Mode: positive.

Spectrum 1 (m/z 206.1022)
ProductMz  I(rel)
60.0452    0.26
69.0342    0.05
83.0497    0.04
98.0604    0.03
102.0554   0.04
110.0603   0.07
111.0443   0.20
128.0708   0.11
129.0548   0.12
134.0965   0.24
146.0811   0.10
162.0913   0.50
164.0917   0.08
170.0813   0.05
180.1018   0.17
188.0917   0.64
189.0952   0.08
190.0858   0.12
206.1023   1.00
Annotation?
Low-mass fragments fit 146.0811 C6H12NO3+, 129.0548 C6H9O3+, 128.0708 C6H10NO2+, 102.0554 C4H8NO2+, 98.0604 C5H8NO+, 83.0497 C5H7O+, 69.0342 C4H5O+. RT = 126 s

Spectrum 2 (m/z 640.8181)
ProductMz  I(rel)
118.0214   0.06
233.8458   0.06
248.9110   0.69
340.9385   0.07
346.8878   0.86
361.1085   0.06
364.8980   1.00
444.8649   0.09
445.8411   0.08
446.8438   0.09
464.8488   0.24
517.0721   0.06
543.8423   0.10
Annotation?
Likely inorganic or metal-containing ion. RT = 127 s

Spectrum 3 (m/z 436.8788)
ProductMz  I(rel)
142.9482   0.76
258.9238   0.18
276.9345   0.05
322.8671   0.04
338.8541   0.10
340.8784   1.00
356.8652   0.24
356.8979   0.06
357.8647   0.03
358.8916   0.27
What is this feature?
Likely inorganic or metal-containing ion. RT = 127 s

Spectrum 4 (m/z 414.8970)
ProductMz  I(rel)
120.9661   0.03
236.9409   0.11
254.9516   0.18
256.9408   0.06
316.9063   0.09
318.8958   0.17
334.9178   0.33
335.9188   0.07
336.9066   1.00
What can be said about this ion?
Likely inorganic or metal-containing ion. RT = 130 s

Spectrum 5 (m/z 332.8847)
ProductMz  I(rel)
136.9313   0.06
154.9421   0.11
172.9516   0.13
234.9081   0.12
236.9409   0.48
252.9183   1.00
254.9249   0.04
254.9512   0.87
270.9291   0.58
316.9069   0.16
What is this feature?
Likely inorganic or metal-containing ion. RT = 130 s

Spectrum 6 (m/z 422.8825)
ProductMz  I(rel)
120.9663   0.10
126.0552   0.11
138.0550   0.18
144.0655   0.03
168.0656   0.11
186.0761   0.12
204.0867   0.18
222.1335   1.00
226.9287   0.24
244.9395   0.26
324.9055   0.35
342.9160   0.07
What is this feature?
Likely inorganic or metal-containing ion. This scan alone may not settle the call. RT = 132 s

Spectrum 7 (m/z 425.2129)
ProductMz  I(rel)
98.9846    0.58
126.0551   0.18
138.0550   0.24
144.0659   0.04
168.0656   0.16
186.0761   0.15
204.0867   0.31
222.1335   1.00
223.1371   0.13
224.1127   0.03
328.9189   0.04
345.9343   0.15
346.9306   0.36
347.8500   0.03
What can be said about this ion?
Low-mass fragments fit 168.0656 C8H10NO3+, 138.0550 C7H8NO2+, 126.0551 C6H8NO2+. RT = 133 s

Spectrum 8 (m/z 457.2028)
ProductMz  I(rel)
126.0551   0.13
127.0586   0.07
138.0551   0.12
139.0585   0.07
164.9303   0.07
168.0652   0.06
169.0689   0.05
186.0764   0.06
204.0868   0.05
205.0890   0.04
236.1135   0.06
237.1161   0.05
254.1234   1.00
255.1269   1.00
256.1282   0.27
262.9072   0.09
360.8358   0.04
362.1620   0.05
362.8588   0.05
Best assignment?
Low-mass fragments fit 138.0551 C7H8NO2+, 126.0551 C6H8NO2+. RT = 133 s

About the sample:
Organism or sample type: Clostridium difficile
MS platform: UHPLC dionex 3000- qExactive Focus
Medium: sporulation medium
Genotype: csfV ΔpgdA ΔpgdB triple mutant
Strain: 630Δerm
Time: 6 h exponential growth
Material: peptidoglycan muropeptides from vegetative cells
Project: 2020 LCMS CdifficilePGs deacetylation
Keywords: N-deacetylase, Lysozyme, peptidoglycan
Accession: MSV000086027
